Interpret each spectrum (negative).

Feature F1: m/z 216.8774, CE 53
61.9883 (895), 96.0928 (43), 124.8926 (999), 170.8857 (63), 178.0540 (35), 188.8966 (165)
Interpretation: Reads as inorganic or metal-containing ion. Retention 1405 s.

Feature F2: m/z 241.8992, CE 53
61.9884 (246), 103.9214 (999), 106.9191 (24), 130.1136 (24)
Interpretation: Reads as inorganic or metal-containing ion. A better scan would help confirm this. Retention 1405 s.

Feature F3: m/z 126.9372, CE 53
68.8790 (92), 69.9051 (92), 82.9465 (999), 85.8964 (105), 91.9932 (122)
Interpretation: Reads as inorganic or metal-containing ion. Retention 1408 s.

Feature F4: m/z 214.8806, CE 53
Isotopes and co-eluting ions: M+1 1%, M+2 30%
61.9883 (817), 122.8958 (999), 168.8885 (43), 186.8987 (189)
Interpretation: Reads as inorganic or metal-containing ion. Retention 1411 s.

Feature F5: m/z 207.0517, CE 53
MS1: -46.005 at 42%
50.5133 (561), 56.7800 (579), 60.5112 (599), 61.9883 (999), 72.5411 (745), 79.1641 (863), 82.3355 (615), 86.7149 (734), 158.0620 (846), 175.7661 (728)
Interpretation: Best ion formula, uncertain: C7H11O7-. A better scan would help confirm this. Some main peaks are unassigned, so the spectrum may be mixed. Retention 1418 s.

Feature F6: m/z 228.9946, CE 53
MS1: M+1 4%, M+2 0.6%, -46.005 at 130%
68.9959 (999, CF3-), 112.9872 (248), 182.9896 (66, C3HF6O2- (loss of CH2O2))
Interpretation: Best ion formula, uncertain: C4H3F6O4-. Retention 1421 s.

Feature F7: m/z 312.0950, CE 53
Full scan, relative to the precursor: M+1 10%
91.9913 (386), 106.0685 (211), 107.0374 (273), 134.0488 (999, C7H6N2O-•), 197.0557 (187, C6H7N5O3-•)
Interpretation: Best ion formula, uncertain: C11H14N5O6-. Retention 1421 s.
Structure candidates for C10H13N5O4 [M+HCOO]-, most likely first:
  Adenosine, Nc1ncnc2c1ncn2C1OC(CO)C(O)C1O (30%)
  something else (70%)

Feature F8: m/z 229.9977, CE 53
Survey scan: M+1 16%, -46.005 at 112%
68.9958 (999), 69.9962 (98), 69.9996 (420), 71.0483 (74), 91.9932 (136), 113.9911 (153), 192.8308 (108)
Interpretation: Best ion formula, uncertain: C4H3F6O4-. The selected precursor is its M+1 isotope peak. Retention 1421 s.

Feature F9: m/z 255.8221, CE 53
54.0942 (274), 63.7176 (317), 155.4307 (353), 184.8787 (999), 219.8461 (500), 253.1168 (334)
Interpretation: Reads as inorganic or metal-containing ion. A better scan would help confirm this. Retention 1422 s.

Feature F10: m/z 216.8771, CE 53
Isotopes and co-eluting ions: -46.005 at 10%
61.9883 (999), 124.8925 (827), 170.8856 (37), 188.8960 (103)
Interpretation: Reads as inorganic or metal-containing ion. Retention 1428 s.

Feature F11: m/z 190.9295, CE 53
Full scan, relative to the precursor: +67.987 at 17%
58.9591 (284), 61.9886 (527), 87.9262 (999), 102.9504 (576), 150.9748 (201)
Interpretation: Reads as inorganic or metal-containing ion. Retention 1428 s.

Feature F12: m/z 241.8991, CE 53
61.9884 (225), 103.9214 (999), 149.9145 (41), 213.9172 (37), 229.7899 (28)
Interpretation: Reads as inorganic or metal-containing ion. Retention 1431 s.

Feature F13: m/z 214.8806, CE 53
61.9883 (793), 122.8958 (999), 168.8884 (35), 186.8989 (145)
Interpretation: Reads as inorganic or metal-containing ion. Retention 1434 s.

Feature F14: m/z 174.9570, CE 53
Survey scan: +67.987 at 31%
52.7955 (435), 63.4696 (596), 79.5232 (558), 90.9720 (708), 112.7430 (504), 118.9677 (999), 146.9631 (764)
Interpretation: Probably not a sample metabolite as such: calcium adduct ion, CaC3H3O6-. Retention 1438 s.

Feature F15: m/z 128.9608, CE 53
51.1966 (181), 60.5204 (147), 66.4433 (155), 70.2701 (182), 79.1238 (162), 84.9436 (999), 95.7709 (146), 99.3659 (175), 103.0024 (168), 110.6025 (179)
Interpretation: Reads as inorganic or metal-containing ion. A better scan would help confirm this. The spectrum may be mixed. Retention 1438 s.

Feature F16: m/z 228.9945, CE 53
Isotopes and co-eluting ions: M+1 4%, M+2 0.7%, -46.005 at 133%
68.9959 (999, CF3-), 112.9870 (297), 182.9897 (82, C3HF6O2- (loss of CH2O2))
Interpretation: Best ion formula, uncertain: C4H3F6O4-. Retention 1443 s.

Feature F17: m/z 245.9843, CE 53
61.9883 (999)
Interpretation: Candidate ion formulas, none certain: C4H9NO7PS- (score 0.65, explains 63%). Retention 1447 s.

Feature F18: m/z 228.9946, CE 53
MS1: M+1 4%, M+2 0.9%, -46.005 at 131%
51.0181 (66), 68.9958 (999, CF3-), 69.9993 (358), 73.1022 (77), 91.9877 (95), 91.9925 (160), 112.9874 (96), 113.9904 (131), 158.8772 (96)
Interpretation: Best ion formula, uncertain: C4H3F6O4-. A better scan would help confirm this. Retention 1447 s.

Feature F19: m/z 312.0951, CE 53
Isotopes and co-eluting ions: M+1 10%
56.9382 (205), 91.9892 (504), 91.9941 (358), 107.0376 (442, C6H5NO-•), 134.0486 (999, C7H6N2O-•), 197.2047 (285)
Interpretation: [M+HCOO]- of C10H13N5O4; best candidate, uncertain: Adenosine, Nc1ncnc2c1ncn2C1OC(CO)C(O)C1O. A better scan would help confirm this. Retention 1447 s.
Structure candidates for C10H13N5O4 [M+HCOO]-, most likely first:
  Adenosine, Nc1ncnc2c1ncn2C1OC(CO)C(O)C1O (53%)
  4-(6-aminopurin-9-yl)-2-(hydroxymethyl)oxolane-3,4-diol, Nc1ncnc2c1ncn2C1(O)COC(CO)C1O (5%)
  Nc1ncnc2c1ncn2C(CO)OC(C=O)CO (4%)
  2-(hydroxymethyl)-5-(2-imino-1H-purin-9-yl)oxolane-3,4-diol, N=c1nc2c(c[nH]1)ncn2C1OC(CO)C(O)C1O (3%)
  something else (35%)

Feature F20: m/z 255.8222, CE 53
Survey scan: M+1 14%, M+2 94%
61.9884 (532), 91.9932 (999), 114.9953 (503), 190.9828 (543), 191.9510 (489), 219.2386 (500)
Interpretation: Reads as inorganic or metal-containing ion. A better scan would help confirm this. Retention 1448 s.

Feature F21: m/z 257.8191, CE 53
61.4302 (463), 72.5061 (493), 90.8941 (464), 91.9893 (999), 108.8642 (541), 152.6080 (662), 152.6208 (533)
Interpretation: Reads as inorganic or metal-containing ion. A better scan would help confirm this. Retention 1448 s.

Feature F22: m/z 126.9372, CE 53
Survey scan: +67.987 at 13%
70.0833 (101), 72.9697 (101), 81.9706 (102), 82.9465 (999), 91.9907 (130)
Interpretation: Reads as inorganic or metal-containing ion. Retention 1453 s.

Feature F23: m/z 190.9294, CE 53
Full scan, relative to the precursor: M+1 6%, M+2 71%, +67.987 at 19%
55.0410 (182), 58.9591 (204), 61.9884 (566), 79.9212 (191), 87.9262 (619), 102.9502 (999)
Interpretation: Reads as inorganic or metal-containing ion. Retention 1454 s.

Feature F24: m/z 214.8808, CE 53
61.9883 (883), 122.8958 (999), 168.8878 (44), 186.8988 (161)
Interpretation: Reads as inorganic or metal-containing ion. Retention 1456 s.

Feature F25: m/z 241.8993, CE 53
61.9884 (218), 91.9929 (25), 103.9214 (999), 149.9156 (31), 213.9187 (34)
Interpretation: Reads as inorganic or metal-containing ion. Retention 1457 s.

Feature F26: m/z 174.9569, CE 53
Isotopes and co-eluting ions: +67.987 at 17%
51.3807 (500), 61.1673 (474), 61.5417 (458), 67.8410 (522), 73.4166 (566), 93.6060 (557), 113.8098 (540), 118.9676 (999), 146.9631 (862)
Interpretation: Probably not a sample metabolite as such: calcium adduct ion, CaC3H3O6-. Retention 1464 s.

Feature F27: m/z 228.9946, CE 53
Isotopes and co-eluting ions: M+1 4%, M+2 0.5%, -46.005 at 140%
68.9959 (999, CF3-), 112.9872 (276), 182.9897 (75, C3HF6O2- (loss of CH2O2))
Interpretation: Best ion formula, uncertain: C4H3F6O4-. Retention 1466 s.

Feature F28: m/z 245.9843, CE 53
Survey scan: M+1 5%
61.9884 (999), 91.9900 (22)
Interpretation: Candidate ion formulas, none certain: C4H9NO7PS- (score 0.26, explains 67%). Retention 1469 s.

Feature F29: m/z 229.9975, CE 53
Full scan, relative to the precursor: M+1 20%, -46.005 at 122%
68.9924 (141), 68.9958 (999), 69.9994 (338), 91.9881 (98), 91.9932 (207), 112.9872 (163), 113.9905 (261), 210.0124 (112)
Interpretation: Best ion formula, uncertain: C4H3F6O4-. The selected precursor is its M+1 isotope peak. Retention 1473 s.

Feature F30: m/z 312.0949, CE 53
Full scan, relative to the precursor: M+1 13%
66.9331 (202), 88.0129 (223), 101.9995 (200), 107.0378 (359, C6H5NO-•), 128.0350 (251, C5H6NO3-), 134.0489 (999, C7H6N2O-•), 215.0955 (202)
Interpretation: Best ion formula, uncertain: C11H14N5O6-. Retention 1473 s.
Structure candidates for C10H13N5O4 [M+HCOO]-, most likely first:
  Adenosine, Nc1ncnc2c1ncn2C1OC(CO)C(O)C1O (30%)
  something else (70%)

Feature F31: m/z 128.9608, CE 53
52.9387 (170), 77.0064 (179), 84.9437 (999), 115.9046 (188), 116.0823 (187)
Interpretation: Reads as inorganic or metal-containing ion. The spectrum may be mixed. Retention 1473 s.

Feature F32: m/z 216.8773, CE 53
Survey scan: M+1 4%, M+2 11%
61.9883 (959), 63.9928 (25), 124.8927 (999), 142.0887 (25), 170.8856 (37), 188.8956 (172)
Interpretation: Reads as inorganic or metal-containing ion. Retention 1476 s.

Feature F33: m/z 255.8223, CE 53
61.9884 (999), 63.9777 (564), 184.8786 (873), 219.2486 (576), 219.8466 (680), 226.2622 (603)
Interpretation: Reads as inorganic or metal-containing ion. A better scan would help confirm this. Retention 1476 s.

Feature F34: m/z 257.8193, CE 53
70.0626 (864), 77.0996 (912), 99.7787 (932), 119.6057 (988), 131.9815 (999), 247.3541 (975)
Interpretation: Reads as inorganic or metal-containing ion. A better scan would help confirm this. Retention 1476 s.

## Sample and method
Organism or sample type: Mus musculus
Mass spectrometer: Thermo Q Exactive Orbitrap
Study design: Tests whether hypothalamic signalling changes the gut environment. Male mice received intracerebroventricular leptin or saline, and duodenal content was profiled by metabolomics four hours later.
This injection: dose: 3 µg per mouse; time: 4 h after injection; treatment: intracerebroventricular leptin; material: duodenum intestinal content; treatment group: Leptin
Data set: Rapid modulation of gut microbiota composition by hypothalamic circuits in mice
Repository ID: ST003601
